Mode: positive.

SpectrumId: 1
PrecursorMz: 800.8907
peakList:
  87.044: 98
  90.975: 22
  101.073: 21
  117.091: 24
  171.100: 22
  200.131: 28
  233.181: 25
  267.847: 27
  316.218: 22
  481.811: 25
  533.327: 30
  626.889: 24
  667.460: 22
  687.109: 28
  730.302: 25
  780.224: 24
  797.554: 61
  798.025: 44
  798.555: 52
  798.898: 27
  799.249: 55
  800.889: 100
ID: Low-mass fragments fit 117.091 C6H13O2+, 87.044 C4H7O2+. It comes off at 10.1 min.

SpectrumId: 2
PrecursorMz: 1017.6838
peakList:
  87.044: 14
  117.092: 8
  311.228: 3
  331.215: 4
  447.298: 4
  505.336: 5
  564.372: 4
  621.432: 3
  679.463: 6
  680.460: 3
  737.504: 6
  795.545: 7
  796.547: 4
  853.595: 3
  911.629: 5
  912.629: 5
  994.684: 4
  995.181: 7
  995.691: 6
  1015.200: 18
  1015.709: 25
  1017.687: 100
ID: Low-mass fragments fit 87.044 C4H7O2+. It comes off at 10.2 min.

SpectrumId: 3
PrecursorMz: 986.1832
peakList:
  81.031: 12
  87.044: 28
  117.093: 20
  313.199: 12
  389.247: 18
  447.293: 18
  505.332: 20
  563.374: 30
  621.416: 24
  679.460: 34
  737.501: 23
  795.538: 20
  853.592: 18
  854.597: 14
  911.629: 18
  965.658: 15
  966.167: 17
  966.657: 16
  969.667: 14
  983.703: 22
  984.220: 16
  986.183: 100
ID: Low-mass fragments fit 87.044 C4H7O2+. It comes off at 10.0 min.

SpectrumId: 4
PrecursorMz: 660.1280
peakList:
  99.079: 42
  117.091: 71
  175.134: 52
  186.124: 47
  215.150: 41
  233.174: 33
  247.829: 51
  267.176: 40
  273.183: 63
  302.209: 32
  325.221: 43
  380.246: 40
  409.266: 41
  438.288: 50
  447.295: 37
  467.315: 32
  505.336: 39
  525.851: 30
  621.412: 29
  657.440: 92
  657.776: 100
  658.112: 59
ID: Low-mass fragments fit 117.091 C6H13O2+. It comes off at 10.0 min.

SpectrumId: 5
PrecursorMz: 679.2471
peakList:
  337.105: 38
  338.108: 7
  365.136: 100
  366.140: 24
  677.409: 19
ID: Ranked ion formulas (unconfirmed): C33H40N2NaO12+ (score 0.12, explains 65%). It comes off at 10.0 min.

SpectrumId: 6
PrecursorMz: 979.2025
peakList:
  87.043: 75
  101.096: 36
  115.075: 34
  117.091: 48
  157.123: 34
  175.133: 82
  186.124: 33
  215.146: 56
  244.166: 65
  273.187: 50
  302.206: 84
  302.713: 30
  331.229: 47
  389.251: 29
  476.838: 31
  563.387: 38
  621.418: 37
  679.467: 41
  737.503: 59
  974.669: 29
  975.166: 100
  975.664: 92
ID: Low-mass fragments fit 117.091 C6H13O2+, 87.043 C4H7O2+. It comes off at 10.0 min.

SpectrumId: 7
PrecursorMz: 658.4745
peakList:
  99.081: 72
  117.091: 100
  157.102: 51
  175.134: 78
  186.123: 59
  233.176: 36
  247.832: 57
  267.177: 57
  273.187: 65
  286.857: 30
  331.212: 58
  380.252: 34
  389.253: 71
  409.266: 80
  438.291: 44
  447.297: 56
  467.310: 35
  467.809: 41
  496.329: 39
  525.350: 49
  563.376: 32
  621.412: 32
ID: Low-mass fragments fit 157.102 C12H13+, 117.091 C6H13O2+, 99.081 C6H11O+. It comes off at 10.0 min.

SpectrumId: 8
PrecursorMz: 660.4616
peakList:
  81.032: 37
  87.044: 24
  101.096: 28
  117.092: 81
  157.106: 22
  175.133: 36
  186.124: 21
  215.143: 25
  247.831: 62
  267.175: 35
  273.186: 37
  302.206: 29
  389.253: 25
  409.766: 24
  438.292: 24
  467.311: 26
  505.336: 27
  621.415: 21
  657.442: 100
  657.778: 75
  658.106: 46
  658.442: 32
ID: Low-mass fragments fit 117.092 C6H13O2+, 87.044 C4H7O2+. It comes off at 9.9 min.

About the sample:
Sample origin: Homo sapiens
Acquired on: maXis
Material: feces
Title: Danone fermentation study
Tags: fecal, fermentation, fermented foods
